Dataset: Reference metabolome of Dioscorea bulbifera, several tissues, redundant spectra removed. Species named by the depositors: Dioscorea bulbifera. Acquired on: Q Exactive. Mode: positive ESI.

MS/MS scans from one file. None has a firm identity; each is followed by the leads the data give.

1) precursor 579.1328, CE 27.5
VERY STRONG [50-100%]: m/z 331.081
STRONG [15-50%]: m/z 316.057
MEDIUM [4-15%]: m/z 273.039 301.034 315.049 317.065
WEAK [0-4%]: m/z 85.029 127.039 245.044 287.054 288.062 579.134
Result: [M+H]+ of C26H26O15; probably tricin 7-(6-malonylglucoside), COc1cc(-c2cc(=O)c3c(O)cc(OC4OC(COC(=O)CC(=O)O)C(O)C(O)C4O)cc3o2)cc(OC)c1O or a near isomer. Class: Flavonoids.
Candidates, with the chance of each: COc1cc(-c2[o+]c3cc(O)cc(O)c3cc2OC2OC(COC(=O)CC(=O)O)C(O)C(O)C2O)cc(OC)c1O as [M]+ (19%) | tricin 7-(6-malonylglucoside), COc1cc(-c2cc(=O)c3c(O)cc(OC4OC(COC(=O)CC(=O)O)C(O)C(O)C4O)cc3o2)cc(OC)c1O as [M+H]+ (10%) | not listed (71%)

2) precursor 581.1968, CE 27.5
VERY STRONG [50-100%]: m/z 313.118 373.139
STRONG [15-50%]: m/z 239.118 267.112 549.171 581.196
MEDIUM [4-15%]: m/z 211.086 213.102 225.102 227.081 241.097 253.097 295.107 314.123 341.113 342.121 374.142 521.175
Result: Losses from the precursor: CH4O to 549.171. Ion formula probably C26H33N2O13+.

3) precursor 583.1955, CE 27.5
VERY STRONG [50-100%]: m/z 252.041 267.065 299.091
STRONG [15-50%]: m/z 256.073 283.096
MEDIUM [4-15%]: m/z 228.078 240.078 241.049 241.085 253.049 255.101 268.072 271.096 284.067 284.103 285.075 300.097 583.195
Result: Ion formula probably C34H31O9+.

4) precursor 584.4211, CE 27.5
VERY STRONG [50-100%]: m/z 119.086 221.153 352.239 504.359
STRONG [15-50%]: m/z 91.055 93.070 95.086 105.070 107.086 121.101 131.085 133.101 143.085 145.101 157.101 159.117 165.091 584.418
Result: Small ions: 157.101 C12H13+, 145.101 C11H13+, 119.086 C9H11+, 105.070 C8H9+, 93.070 C7H9+. Formula candidates: C36H59NO3P+ (100% of fragment height).

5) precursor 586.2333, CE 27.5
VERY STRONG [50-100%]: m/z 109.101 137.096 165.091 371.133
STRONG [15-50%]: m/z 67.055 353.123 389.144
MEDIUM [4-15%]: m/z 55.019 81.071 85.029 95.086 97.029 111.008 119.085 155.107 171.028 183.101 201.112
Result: Ion formula probably C23H40NO16+.

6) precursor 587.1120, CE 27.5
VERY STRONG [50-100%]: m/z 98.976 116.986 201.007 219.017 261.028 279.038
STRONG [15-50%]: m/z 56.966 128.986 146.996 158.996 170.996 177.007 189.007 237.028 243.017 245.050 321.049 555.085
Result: Losses from the precursor: CH4O to 555.085.

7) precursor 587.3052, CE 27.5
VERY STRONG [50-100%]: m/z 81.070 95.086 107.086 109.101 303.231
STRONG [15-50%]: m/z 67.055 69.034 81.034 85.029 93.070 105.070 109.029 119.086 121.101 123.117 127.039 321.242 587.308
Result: Ion formula probably C29H47O12+.

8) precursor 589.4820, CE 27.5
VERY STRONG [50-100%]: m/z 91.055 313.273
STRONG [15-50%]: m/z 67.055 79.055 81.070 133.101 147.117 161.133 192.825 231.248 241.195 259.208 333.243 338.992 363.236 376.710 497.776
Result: Ion formula probably C37H65O5+.
